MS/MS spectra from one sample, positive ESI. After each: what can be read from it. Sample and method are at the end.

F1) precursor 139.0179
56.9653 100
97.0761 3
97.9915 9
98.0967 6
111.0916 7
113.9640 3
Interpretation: Formula: undetermined. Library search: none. Elutes at 7.9 min.

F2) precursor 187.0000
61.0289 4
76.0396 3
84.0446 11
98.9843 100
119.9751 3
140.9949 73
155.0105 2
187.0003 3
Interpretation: Likely 3-phosphoglyceric acid, O=C(O)C(O)COP(=O)(O)O (C3H7O7P, [M+H]+). Confidence 0.72. Elutes at 0.8 min.
Peak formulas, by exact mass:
- 98.9843 H4O4P+ (loss of C3H4O3)
- 140.9949 C2H6O5P+ (loss of CH2O2)
- 187.0003 C3H8O7P+ precursor
Possible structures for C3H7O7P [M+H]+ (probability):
- 3-phosphoglyceric acid, O=C(O)C(O)COP(=O)(O)O, p=72%
- 2-phosphoglyceric acid, O=C(O)C(CO)OP(=O)(O)O, p=7%
- something else, p=21%

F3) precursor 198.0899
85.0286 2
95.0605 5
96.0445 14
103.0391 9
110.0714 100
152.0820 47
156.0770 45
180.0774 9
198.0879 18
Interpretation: [M+H]+ of C8H11N3O3; best candidate, uncertain: N-Acetylhistidine, CC(=O)NC(Cc1cnc[nH]1)C(=O)O. Likely class: Carboxylic acids and derivatives. Confidence 0.50. Elutes at 0.6 min.
Peak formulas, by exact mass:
- 95.0605 C5H7N2+ (loss of C3H5NO3)
- 96.0445 C5H6NO+ (loss of C3H6N2O2)
- 103.0391 C4H7O3+ (loss of C4H5N3)
- 110.0714 C5H8N3+ (loss of C3H4O3)
- 152.0820 C7H10N3O+ (loss of CH2O2)
- 156.0770 C6H10N3O2+ (loss of C2H2O)
- 180.0774 C8H10N3O2+ (loss of H2O)
- 198.0879 C8H12N3O3+ precursor
Possible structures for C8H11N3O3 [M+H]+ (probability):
- N-Acetylhistidine, CC(=O)NC(Cc1cnc[nH]1)C(=O)O, p=50%
- something else, p=50%

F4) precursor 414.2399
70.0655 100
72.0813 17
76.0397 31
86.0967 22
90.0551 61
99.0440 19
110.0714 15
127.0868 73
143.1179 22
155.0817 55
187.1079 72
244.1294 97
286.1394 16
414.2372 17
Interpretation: Formula: undetermined. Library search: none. Elutes at 0.7 min.

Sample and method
Source: Paenibacillus peoriae
Instrument: Q Exactive
Sample: method: C18 positive mode Q Exactive; time: 0 days; extract: methanol-water 1:1; material: spent coffee grounds; treatment: inoculated with Paenibacillus
Data set: Paenibacillus in spent coffee grounds
Accession: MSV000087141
